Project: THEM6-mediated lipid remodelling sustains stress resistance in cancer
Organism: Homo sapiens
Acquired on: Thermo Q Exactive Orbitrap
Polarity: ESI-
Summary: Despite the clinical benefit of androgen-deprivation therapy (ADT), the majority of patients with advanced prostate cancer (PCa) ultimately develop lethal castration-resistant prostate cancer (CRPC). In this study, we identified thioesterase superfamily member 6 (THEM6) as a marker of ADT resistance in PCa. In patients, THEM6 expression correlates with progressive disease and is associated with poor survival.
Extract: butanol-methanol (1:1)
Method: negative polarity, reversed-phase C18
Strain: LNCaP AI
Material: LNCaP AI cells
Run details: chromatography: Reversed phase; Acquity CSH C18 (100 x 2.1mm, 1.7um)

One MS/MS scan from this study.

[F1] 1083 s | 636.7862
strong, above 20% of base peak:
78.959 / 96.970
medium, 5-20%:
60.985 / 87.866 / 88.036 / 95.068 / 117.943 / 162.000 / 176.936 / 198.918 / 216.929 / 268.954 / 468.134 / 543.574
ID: Reads as inorganic or metal-containing ion. A better scan would help confirm this. Confidence 0.78.
